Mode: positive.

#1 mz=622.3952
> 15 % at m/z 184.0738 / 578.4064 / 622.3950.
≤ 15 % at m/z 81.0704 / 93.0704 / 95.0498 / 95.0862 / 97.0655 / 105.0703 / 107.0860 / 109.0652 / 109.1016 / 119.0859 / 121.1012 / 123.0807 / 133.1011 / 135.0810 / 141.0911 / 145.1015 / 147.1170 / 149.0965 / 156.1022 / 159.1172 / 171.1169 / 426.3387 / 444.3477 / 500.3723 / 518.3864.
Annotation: Losses from the precursor: CO2 to 578.4064. Fragments with one fitting formula: 133.1011 C10H13+, 121.1012 C9H13+, 119.0859 C9H11+, 107.0860 C8H11+, 97.0655 C6H9O+, 95.0862 C7H11+, 95.0498 C6H7O+, 81.0704 C6H9+. Formula candidates: C34H56NO9+ (score 0.73, explains 100%). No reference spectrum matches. Retention time: 10.5 min.

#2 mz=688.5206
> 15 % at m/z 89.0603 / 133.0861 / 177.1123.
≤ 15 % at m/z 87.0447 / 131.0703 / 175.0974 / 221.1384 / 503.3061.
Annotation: C34H74NO12+; most likely C34H70O12 as [M+NH4]+. No structure assigned. Class: Organooxygen compounds. Estimated probability 0.89. Retention time: 10.5 min.
Candidates for C34H70O12 [M+NH4]+, with the chance of each: 0.36 CCCCCCCCCCCCOCCOCCOCCOCCOCCOCCOCCOCCOCCOCCOCCO; 0.04 CCCCCCCCCCC(C)OCCOCCOCCOCCOCCOCCOCCOCCOCCOCCOCCO (in silico); 0.60 none of these

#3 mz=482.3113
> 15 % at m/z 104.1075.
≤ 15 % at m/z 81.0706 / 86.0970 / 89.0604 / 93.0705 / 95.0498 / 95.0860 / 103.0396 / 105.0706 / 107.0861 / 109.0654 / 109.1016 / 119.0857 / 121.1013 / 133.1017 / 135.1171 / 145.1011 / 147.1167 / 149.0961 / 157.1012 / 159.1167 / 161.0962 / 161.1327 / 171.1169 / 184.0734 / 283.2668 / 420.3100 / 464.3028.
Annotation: Ion formula probably C26H44NO7+. A better scan would help confirm this. Estimated probability 0.71. Retention time: 10.6 min.

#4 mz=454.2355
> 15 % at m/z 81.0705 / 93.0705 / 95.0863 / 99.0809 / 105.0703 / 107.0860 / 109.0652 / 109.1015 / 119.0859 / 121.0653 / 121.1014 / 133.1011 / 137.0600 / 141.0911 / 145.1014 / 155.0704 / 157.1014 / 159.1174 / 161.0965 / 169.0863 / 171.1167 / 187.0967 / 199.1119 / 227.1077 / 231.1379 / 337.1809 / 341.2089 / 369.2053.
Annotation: Fragments with one fitting formula: 171.1167 C13H15+, 157.1014 C12H13+, 133.1011 C10H13+, 109.1015 C8H13+, 109.0652 C7H9O+, 107.0860 C8H11+, 95.0863 C7H11+, 81.0705 C6H9+. No formula scored well. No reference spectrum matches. Retention time: 10.7 min.

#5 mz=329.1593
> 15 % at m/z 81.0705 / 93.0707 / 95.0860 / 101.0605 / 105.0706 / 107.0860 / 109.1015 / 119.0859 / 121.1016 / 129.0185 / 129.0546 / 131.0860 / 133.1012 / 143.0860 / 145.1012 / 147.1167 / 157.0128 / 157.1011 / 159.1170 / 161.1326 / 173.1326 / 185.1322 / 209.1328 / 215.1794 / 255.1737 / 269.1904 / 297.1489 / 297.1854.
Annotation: Ion formula probably C16H25O7+. Estimated probability 0.75. Retention time: 10.8 min.

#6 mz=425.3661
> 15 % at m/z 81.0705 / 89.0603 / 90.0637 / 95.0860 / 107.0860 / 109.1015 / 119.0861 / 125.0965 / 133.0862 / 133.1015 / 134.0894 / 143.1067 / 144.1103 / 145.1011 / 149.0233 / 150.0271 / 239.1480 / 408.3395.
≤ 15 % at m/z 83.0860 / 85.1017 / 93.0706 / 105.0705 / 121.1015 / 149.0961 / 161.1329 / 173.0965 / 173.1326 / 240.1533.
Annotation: Losses from the precursor: NH3 to 408.3395. Tentatively Laureth-5, CCCCCCCCCCCCOCCOCCOCCOCCOCCO or a related isomer (C22H46O6, [M+NH4]+). What was isolated is the M+1 isotope of that ion. Estimated probability 0.63. Retention time: 10.9 min.

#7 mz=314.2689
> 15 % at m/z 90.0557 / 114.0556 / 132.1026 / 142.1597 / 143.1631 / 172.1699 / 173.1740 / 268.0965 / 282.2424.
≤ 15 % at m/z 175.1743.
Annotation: Losses from the precursor: CH4O to 282.2424. The ion is C18H36NO3+. Estimated probability 0.94. Retention time: 11.0 min.
Candidates for C18H35NO3 [M+H]+, with the chance of each: 0.08 propan-2-yl 2-[dodecanoyl(methyl)amino]acetate, CCCCCCCCCCCC(=O)N(C)CC(=O)OC(C)C; 0.07 methyl 5-(dodecylamino)-5-oxopentanoate, CCCCCCCCCCCCNC(=O)CCCC(=O)OC; 0.03 2-(pentadecanoylamino)propanoic acid, CCCCCCCCCCCCCCC(=O)NC(C)C(=O)O; 0.82 none of these

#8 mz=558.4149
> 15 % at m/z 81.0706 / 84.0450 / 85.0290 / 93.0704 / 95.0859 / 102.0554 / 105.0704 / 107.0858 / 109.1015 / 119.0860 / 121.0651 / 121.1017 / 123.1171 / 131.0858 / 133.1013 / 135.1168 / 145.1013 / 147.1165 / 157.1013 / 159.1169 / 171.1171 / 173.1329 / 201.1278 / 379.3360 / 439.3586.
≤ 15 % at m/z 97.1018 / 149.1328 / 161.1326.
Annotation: C34H56NO5+; most likely C34H55NO5 as [M+H]+. No structure assigned. Estimated probability 0.85. Retention time: 11.3 min.

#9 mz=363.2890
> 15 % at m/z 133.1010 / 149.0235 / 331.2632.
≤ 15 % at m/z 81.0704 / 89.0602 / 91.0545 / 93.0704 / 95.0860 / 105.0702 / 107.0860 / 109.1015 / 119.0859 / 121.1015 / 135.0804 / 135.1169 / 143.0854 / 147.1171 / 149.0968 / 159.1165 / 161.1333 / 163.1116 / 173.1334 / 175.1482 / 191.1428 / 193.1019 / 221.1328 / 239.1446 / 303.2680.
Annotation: Losses from the precursor: CH4O to 331.2632, C2H4O2 to 303.2680. C23H39O3+; most likely C23H38O3 as [M+H]+. No structure assigned. Estimated probability 0.85. Retention time: 11.3 min.

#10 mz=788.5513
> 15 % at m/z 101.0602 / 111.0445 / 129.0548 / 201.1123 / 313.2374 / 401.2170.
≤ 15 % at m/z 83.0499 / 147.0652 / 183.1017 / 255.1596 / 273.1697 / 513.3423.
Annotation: C42H78NO12+; most likely C42H74O12 as [M+NH4]+. No structure assigned. Estimated probability 0.77. Retention time: 12.0 min.

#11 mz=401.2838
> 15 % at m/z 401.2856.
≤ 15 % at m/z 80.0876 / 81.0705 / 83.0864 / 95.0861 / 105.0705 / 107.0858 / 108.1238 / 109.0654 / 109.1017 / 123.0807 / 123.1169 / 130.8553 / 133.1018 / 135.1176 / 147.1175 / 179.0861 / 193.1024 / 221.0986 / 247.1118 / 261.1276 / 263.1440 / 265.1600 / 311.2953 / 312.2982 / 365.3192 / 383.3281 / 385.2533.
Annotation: Fragments with one fitting formula: 135.1176 C10H15+, 123.0807 C8H11O+, 109.1017 C8H13+, 109.0654 C7H9O+, 105.0705 C8H9+, 95.0861 C7H11+, 83.0864 C6H11+, 81.0705 C6H9+. No formula scored well. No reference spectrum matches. Retention time: 12.2 min.

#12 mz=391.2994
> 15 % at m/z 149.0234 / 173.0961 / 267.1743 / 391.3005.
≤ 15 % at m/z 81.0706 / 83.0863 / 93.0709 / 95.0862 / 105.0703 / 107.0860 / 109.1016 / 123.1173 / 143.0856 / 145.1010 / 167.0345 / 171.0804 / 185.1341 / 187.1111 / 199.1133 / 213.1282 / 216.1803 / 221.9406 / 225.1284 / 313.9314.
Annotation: Ion formula probably C28H39O+. A better scan would help confirm this. Estimated probability 0.88. Retention time: 12.4 min.

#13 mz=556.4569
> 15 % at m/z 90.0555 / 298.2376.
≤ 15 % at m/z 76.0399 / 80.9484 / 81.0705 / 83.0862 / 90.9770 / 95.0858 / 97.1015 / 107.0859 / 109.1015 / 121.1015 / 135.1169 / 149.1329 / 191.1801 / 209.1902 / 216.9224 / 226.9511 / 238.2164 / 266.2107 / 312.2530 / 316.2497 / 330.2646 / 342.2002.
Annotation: C32H62NO6+; most likely C32H61NO6 as [M+H]+. No structure assigned. Class: Carboxylic acids and derivatives. Estimated probability 0.87. Retention time: 12.7 min.

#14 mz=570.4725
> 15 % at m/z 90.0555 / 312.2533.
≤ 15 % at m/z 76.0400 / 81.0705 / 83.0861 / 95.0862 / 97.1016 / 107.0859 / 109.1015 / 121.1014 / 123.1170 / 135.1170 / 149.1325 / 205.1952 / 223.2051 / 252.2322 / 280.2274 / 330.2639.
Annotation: C33H64NO6+; most likely C33H63NO6 as [M+H]+. No structure assigned. Estimated probability 0.85. Retention time: 13.0 min.
Candidates for C33H63NO6 [M+H]+, with the chance of each: 0.14 COC(=O)CNC(=O)CC(CCCCCCCCCC(C)C)OC(=O)CC(O)CCCCCCCCCC(C)C (in silico); 0.03 CC(C)CCCCCCCCCCC(CC(=O)NCC(=O)O)OC(=O)CC(O)CCCCCCCCCC(C)C (in silico); 0.83 none of these

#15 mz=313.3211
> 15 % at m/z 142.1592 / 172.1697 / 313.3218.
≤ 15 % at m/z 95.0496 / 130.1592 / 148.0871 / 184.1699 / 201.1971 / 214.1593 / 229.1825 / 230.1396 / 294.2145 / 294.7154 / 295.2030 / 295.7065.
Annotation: Fragments with one fitting formula: 142.1592 C9H20N+. Formula candidates: C19H41N2O+ (score 0.54, explains 49%). The first would be C19H40N2O as [M+H]+. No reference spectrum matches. Retention time: 13.0 min.

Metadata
Source given for the study: environmental samples
Mass spectrometer: Q Exactive
Study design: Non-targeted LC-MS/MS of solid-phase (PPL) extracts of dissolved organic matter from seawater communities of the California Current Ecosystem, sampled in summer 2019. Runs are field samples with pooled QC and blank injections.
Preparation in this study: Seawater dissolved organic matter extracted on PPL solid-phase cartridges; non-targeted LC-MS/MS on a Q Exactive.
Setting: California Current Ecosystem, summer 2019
Extract: PPL solid-phase extraction
Material: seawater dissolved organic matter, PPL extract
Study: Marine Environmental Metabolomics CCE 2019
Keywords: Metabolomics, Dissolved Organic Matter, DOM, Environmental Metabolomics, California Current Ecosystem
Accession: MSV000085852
